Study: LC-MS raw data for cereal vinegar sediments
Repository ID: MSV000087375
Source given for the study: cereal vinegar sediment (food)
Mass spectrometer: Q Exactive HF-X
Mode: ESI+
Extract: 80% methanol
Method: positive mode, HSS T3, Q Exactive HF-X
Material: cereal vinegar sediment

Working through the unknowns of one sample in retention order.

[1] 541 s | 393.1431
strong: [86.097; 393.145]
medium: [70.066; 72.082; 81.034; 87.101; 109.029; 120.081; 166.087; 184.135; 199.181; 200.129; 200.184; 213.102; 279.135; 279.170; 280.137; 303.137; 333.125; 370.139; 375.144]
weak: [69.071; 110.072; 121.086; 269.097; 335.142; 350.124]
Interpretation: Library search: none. No formula scored well. Fragments with one fitting formula: 120.081 C8H10N+, 109.029 C6H5O2+, 86.097 C5H12N+, 81.034 C5H5O+, 72.082 C4H10N+, 70.066 C4H8N+.

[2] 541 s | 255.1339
strong: [86.097 [C5H12N+]; 114.092 [C6H12NO+]; 125.024 [C6H5O3+]; 156.139 [C9H18NO+ loss of C3HNO3]; 177.103 [C10H13N2O+ loss of C2H6O3]; 195.113 [C10H15N2O2+ loss of C2H4O2]; 210.113 [C11H16NO3+ loss of CH3NO]; 214.164; 237.124 [C12H17N2O3+ loss of H2O]; 255.137 [C12H19N2O4+ precursor]]
medium: [72.082 [C4H10N+]; 135.092 [C8H11N2+]; 142.050 [C6H8NO3+]; 147.092 [C9H11N2+]; 149.108 [C9H13N2+]; 153.066 [C7H9N2O2+]; 159.092 [C10H11N2+ loss of C2H8O4]; 165.103 [C9H13N2O+ loss of C3H6O3]; 167.054; 168.081; 186.169; 196.113; 213.124 [C10H17N2O3+ loss of C2H2O]; 213.159; 214.087; 227.071; 227.176; 228.102]
Interpretation: Likely formula C12H18N2O4 ([M+H]+, ion C12H19N2O4+).

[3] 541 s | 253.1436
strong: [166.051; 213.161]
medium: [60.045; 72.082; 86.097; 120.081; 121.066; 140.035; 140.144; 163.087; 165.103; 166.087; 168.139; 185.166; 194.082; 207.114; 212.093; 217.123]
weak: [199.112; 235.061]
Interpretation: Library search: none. No formula scored well. Losses from the precursor: 2 H2O to 217.123. Fragments with one fitting formula: 121.066 C8H9O+, 120.081 C8H10N+, 86.097 C5H12N+, 72.082 C4H10N+, 60.045 C2H6NO+.

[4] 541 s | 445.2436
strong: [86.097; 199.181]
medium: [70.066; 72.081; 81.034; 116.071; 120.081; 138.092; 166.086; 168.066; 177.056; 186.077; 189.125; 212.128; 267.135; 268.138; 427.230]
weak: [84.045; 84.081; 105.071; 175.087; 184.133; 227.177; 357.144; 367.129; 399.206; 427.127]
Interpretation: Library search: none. Candidate ion formulas, none certain: C23H33N4O5+ 0.15. Fragments with one fitting formula: 168.066 C8H10NO3+, 138.092 C8H12NO+, 120.081 C8H10N+, 116.071 C5H10NO2+, 86.097 C5H12N+, 81.034 C5H5O+, 72.081 C4H10N+.

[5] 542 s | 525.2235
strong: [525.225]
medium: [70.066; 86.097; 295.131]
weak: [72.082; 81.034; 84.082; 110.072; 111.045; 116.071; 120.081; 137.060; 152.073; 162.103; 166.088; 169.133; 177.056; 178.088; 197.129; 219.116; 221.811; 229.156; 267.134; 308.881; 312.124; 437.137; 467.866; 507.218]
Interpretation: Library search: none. No formula scored well. Fragments with one fitting formula: 137.060 C8H9O2+, 120.081 C8H10N+, 116.071 C5H10NO2+, 111.045 C6H7O2+, 110.072 C5H8N3+, 86.097 C5H12N+, 81.034 C5H5O+, 72.082 C4H10N+, 70.066 C4H8N+.

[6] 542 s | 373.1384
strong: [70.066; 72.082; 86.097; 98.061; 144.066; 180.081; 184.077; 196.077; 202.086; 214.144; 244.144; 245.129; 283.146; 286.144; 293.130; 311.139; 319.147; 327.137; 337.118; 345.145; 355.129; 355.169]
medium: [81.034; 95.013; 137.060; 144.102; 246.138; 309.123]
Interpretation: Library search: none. No formula scored well. Losses from the precursor: H2O to 355.129, CO to 345.145, 2 H2O to 337.118, CH2O2 + H2O to 309.123. Fragments with one fitting formula: 144.066 C6H10NO3+, 98.061 C5H8NO+, 95.013 C5H3O2+, 86.097 C5H12N+, 81.034 C5H5O+, 72.082 C4H10N+, 70.066 C4H8N+.

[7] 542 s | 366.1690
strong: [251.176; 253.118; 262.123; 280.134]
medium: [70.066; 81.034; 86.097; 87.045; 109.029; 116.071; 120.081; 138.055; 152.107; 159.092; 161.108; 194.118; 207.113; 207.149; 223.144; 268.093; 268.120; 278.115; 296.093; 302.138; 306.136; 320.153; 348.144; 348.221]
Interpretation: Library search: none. No formula scored well. Fragments with one fitting formula: 161.108 C10H13N2+, 159.092 C10H11N2+, 152.107 C9H14NO+, 120.081 C8H10N+, 116.071 C5H10NO2+, 109.029 C6H5O2+, 87.045 C4H7O2+, 86.097 C5H12N+, 81.034 C5H5O+, 70.066 C4H8N+.

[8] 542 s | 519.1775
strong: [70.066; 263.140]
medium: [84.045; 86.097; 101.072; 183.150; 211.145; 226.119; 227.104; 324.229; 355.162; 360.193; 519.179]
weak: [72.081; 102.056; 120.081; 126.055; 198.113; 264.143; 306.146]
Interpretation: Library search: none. No formula scored well. Fragments with one fitting formula: 101.072 C4H9N2O+, 86.097 C5H12N+, 84.045 C4H6NO+, 70.066 C4H8N+.

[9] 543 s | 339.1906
strong: [86.097 [C5H12N+]; 140.034 [C6H6NO3+]; 177.055 [C10H9O3+]; 180.103 [C10H14NO2+]; 184.061 [C8H10NO4+]; 252.160 [C14H22NO3+ loss of C3H5NO2]]
medium: [70.066 [C4H8N+]; 72.082 [C4H10N+]; 81.034 [C5H5O+]; 83.050 [C5H7O+]; 84.082 [C5H10N+]; 109.029 [C6H5O2+]; 111.092 [C6H11N2+]; 112.040 [C5H6NO2+]; 116.071 [C5H10NO2+]; 126.056 [C6H8NO2+]; 130.087 [C6H12NO2+]; 137.060 [C8H9O2+]; 145.029 [C9H5O2+]; 164.107 [C10H14NO+]; 196.134 [C11H18NO2+]; 199.109 [C9H15N2O3+]; 206.081 [C11H12NO3+]; 229.061; 248.176; 275.103; 279.137; 322.108]
Interpretation: Ion formula probably C17H27N2O5+. The call may need more than this one scan.

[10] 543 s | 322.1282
strong: [70.066 [C4H8N+]; 72.081 [C4H10N+]; 81.034 [C5H5O+]; 86.097 [C5H12N+]; 96.045 [C5H6NO+]; 105.071 [C8H9+]; 110.071; 150.091 [C9H12NO+]; 162.092 [C10H12NO+]; 163.123; 166.086 [C9H12NO2+]; 190.087 [C11H12NO2+]; 207.112; 244.097 [C14H14NO3+ loss of C2H6O3]; 258.112 [C12H18O6+•]; 262.107; 265.095 [C13H15NO5+•]; 276.091; 276.123; 281.151; 286.108 [C16H16NO4+ loss of 2 H2O]; 299.144; 304.118; 304.156; 304.191; 317.155]
medium: [164.071 [C9H10NO2+]; 248.130 [C14H18NO3+ loss of C2H2O3]]
Interpretation: Composition C16H20NO6+; not identified further.

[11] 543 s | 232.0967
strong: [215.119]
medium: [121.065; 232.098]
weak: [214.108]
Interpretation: Composition C13H14NO3+; not identified further. A better scan would help confirm this. Much of the strong signal is not assigned to this ion.

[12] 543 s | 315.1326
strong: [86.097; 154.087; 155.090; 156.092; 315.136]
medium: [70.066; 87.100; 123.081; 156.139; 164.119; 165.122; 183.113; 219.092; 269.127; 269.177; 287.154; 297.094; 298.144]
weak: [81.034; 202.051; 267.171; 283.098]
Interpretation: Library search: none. No formula scored well. Fragments with one fitting formula: 164.119 C9H14N3+, 156.139 C9H18NO+, 154.087 C8H12NO2+, 123.081 C8H11O+, 86.097 C5H12N+, 70.066 C4H8N+.

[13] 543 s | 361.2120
strong: [148.076 [C9H10NO+]; 361.214 [C20H29N2O4+ precursor]]
medium: [70.066 [C4H8N+]; 72.081 [C4H10N+]; 81.034 [C5H5O+]; 86.097 [C5H12N+]; 123.081 [C8H11O+]; 144.102 [C7H14NO2+]; 147.092 [C9H11N2+]; 162.091; 168.066 [C8H10NO3+]; 190.087 [C11H12NO2+]; 216.103 [C13H14NO2+]; 236.129 [C13H18NO3+]; 263.140 [C14H19N2O3+ loss of C6H10O]; 264.144; 266.176 [C15H24NO3+ loss of C5H5NO]; 287.141 [C16H19N2O3+ loss of C4H10O]; 315.138; 331.127; 343.170]
weak: [116.071 [C5H10NO2+]; 124.040 [C6H6NO2+]; 130.086 [C6H12NO2+]; 132.102 [C6H14NO2+]; 158.060 [C10H8NO+]; 289.119 [C15H17N2O4+ loss of C5H12]; 333.145]
Interpretation: Ion formula probably C20H29N2O4+.

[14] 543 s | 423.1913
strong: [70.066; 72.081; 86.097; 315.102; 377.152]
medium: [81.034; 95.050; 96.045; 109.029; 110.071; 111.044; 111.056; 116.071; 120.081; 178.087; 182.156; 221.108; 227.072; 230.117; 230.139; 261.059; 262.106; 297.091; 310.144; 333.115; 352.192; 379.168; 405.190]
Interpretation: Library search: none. No formula scored well. Losses from the precursor: C2H6O to 377.152. Fragments with one fitting formula: 120.081 C8H10N+, 116.071 C5H10NO2+, 111.056 C5H7N2O+, 111.044 C6H7O2+, 110.071 C5H8N3+, 109.029 C6H5O2+, 96.045 C5H6NO+, 95.050 C6H7O+, 86.097 C5H12N+, 81.034 C5H5O+, 72.081 C4H10N+, 70.066 C4H8N+.

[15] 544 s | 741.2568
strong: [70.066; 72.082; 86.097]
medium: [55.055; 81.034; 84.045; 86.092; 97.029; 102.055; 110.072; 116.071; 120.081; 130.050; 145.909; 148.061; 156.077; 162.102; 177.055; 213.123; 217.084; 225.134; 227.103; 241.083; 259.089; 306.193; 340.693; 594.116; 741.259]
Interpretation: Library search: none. No formula scored well. Fragments with one fitting formula: 156.077 C6H10N3O2+, 148.061 C5H10NO4+, 130.050 C5H8NO3+, 120.081 C8H10N+, 116.071 C5H10NO2+, 110.072 C5H8N3+, 102.055 C4H8NO2+, 97.029 C5H5O2+, 86.097 C5H12N+, 84.045 C4H6NO+, 81.034 C5H5O+, 72.082 C4H10N+, 70.066 C4H8N+, 55.055 C4H7+.

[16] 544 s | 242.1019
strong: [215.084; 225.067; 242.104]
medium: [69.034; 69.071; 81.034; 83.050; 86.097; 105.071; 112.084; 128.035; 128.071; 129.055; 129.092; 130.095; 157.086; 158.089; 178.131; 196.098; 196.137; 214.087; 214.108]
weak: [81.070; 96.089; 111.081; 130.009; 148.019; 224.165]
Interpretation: Ion formula probably C11H16NO5+.

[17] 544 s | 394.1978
strong: [60.045 [C2H6NO+]; 70.066 [C4H8N+]; 72.082 [C4H10N+]; 86.097 [C5H12N+]; 114.092 [C6H12NO+]; 120.081 [C8H10N+]; 166.087 [C9H12NO2+]; 207.114 [C11H15N2O2+]; 253.119 [C12H17N2O4+]]
medium: [74.061 [C3H8NO+]; 81.034 [C5H5O+]; 87.100; 111.045 [C6H7O2+]; 116.071 [C5H10NO2+]; 138.092 [C8H12NO+]; 142.087 [C7H12NO2+]; 144.103 [C7H14NO2+]; 149.061 [C9H9O2+]; 164.072 [C9H10NO2+]; 194.081; 233.131; 235.109 [C12H15N2O3+]; 277.123 [C17H15N3O+•]; 277.155 [C15H21N2O3+]; 334.110; 376.115; 376.186; 377.153]
Interpretation: Likely formula C19H27N3O6 ([M+H]+, ion C19H28N3O6+).

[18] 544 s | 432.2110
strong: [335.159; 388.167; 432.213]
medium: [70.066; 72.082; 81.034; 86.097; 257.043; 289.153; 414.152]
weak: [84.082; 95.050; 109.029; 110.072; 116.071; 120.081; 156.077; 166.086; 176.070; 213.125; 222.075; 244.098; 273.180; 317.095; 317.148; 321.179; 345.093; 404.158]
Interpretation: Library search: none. No formula scored well. Fragments with one fitting formula: 156.077 C6H10N3O2+, 120.081 C8H10N+, 116.071 C5H10NO2+, 110.072 C5H8N3+, 109.029 C6H5O2+, 95.050 C6H7O+, 86.097 C5H12N+, 81.034 C5H5O+, 72.082 C4H10N+, 70.066 C4H8N+.

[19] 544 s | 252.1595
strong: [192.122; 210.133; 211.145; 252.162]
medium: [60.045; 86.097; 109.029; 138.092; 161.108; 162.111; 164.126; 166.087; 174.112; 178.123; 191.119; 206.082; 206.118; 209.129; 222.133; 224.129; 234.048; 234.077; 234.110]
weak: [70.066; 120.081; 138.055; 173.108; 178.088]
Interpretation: Ion formula probably C14H22NO3+. The call may need more than this one scan.
